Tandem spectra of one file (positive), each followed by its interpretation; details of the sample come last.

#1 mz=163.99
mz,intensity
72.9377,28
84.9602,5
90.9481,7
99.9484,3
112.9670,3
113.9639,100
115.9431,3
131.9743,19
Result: Likely inorganic or metal-containing ion. (p = 0.80). RT 0.8 min.

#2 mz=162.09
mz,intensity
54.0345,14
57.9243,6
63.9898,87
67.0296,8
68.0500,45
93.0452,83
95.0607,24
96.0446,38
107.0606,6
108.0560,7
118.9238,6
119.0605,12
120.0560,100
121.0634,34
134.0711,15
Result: Small ions: 134.0711 C7H8N3+, 120.0560 C6H6N3+, 119.0605 C7H7N2+, 108.0560 C5H6N3+, 107.0606 C6H7N2+, 96.0446 C5H6NO+, 95.0607 C5H7N2+, 93.0452 C5H5N2+, 68.0500 C4H6N+. RT 0.5 min.

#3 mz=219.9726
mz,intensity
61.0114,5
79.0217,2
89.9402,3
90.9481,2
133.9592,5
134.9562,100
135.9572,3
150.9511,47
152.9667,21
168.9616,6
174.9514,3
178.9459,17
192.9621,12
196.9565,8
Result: Likely inorganic or metal-containing ion. (p = 0.80). RT 0.8 min.

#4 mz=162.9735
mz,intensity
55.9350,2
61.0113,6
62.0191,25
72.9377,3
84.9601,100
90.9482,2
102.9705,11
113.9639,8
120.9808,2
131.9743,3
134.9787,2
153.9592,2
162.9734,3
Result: Likely inorganic or metal-containing ion. (p = 0.80). RT 0.9 min.

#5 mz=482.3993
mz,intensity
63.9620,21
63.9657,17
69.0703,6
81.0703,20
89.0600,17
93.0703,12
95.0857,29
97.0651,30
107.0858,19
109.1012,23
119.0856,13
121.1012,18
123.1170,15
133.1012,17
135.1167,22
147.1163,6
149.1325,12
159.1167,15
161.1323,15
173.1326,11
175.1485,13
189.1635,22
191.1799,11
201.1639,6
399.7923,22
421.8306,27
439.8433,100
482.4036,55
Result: Small ions: 173.1326 C13H17+, 161.1323 C12H17+, 159.1167 C12H15+, 149.1325 C11H17+, 123.1170 C9H15+, 119.0856 C9H11+, 109.1012 C8H13+, 107.0858 C8H11+, 97.0651 C6H9O+, 95.0857 C7H11+, 93.0703 C7H9+, 89.0600 C4H9O2+, 81.0703 C6H9+, 69.0703 C5H9+. Possible markers: 89.0600 (polyethylene glycol unit). RT 0.8 min.

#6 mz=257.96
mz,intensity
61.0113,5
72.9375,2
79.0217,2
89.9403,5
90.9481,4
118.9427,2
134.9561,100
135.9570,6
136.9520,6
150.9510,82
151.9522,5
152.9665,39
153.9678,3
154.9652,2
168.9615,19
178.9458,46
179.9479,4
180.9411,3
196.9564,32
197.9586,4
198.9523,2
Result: Likely inorganic or metal-containing ion. (p = 0.80). RT 0.9 min.

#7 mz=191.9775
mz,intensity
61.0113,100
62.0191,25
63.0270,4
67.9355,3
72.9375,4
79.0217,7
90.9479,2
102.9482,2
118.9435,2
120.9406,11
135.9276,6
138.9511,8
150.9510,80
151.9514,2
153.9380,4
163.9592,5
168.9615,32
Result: Likely inorganic or metal-containing ion. (p = 0.80). RT 0.9 min.

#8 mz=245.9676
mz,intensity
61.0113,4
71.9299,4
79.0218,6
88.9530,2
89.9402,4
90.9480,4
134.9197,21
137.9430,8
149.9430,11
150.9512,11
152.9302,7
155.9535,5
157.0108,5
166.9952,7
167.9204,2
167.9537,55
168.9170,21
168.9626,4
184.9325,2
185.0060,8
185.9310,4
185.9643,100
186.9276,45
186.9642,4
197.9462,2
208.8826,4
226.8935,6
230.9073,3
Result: Likely inorganic or metal-containing ion. (p = 0.80). RT 0.9 min.

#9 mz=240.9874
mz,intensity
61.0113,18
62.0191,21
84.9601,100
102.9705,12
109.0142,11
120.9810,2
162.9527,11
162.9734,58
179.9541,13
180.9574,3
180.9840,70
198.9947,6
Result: Likely inorganic or metal-containing ion. This scan alone may not settle the call. (p = 0.78). RT 0.9 min.

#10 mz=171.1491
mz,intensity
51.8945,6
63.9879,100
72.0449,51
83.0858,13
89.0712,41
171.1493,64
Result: Small ions: 89.0712 C3H9N2O+, 83.0858 C6H11+, 72.0449 C3H6NO+. RT 0.1 min.

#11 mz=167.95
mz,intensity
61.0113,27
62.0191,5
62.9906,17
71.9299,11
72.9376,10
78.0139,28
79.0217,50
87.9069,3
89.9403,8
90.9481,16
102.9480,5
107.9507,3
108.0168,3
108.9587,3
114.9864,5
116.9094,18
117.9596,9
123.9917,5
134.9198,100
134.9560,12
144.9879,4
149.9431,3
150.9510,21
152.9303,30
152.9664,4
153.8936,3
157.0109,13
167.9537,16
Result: Likely inorganic or metal-containing ion. (p = 0.80). RT 0.9 min.

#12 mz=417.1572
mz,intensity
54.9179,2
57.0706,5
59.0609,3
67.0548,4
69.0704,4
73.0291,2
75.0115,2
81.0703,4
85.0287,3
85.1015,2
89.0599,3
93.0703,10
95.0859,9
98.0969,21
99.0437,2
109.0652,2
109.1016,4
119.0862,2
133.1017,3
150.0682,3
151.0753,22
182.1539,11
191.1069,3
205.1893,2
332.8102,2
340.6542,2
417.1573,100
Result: Small ions: 109.1016 C8H13+, 109.0652 C7H9O+, 99.0437 C5H7O2+, 98.0969 C6H12N+, 95.0859 C7H11+, 93.0703 C7H9+, 89.0599 C4H9O2+, 85.1015 C6H13+, 85.0287 C4H5O2+, 81.0703 C6H9+, 69.0704 C5H9+, 67.0548 C5H7+, 59.0609 C2H7N2+. RT 0.8 min.

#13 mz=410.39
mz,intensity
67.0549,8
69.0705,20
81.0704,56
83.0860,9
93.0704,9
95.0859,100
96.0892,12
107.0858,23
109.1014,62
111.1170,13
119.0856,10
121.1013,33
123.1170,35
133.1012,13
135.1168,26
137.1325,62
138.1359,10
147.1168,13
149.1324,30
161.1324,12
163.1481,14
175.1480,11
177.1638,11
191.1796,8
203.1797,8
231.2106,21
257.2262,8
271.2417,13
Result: Small ions: 163.1481 C12H19+, 161.1324 C12H17+, 149.1324 C11H17+, 147.1168 C11H15+, 137.1325 C10H17+, 123.1170 C9H15+, 119.0856 C9H11+, 111.1170 C8H15+, 109.1014 C8H13+, 107.0858 C8H11+, 95.0859 C7H11+, 93.0704 C7H9+, 83.0860 C6H11+, 81.0704 C6H9+, 69.0705 C5H9+. RT 0.8 min.

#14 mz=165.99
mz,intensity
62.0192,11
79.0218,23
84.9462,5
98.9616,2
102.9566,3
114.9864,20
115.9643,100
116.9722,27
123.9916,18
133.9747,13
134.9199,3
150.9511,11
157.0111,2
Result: Likely inorganic or metal-containing ion. (p = 0.80). RT 0.8 min.

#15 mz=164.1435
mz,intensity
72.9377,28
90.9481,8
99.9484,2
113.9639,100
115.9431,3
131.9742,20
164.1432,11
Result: Likely inorganic or metal-containing ion. (p = 0.80). RT 0.8 min.

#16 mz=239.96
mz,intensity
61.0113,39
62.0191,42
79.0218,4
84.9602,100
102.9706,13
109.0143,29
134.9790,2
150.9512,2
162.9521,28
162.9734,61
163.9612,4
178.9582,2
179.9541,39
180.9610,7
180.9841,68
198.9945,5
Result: Likely inorganic or metal-containing ion. (p = 0.80). RT 0.9 min.

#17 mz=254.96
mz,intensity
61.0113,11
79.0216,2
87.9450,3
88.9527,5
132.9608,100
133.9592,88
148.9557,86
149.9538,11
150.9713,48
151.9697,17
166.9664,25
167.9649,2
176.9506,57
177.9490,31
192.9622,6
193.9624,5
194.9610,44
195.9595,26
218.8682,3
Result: Likely metal adduct ion. (p = 0.58). RT 0.9 min.

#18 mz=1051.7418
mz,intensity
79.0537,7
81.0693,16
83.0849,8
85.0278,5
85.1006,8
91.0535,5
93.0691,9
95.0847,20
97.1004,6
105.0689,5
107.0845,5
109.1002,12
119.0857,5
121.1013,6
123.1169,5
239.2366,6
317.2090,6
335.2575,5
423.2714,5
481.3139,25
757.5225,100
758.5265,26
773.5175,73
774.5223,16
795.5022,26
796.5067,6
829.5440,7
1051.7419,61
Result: Small ions: 123.1169 C9H15+. RT 0.8 min.

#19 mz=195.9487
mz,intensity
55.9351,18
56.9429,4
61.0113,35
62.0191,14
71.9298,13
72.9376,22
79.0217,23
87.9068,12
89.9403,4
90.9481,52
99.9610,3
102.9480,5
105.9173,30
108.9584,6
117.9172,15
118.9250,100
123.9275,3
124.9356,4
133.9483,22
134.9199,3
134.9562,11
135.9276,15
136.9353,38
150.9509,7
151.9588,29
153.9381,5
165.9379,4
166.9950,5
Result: Likely inorganic or metal-containing ion. (p = 0.80). RT 0.9 min.

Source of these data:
Organism: Euphorbiaceae
Instrument: Q-Exactive Plus
Preparation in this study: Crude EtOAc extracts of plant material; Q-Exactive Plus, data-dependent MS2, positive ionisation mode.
Method: Q-Exactive Plus, ddMS2, positive mode
Material: plant crude extract
Setting: New Caledonia
Extract: ethyl acetate
Study: New Caledonian Euphorbiaceae part1
Repository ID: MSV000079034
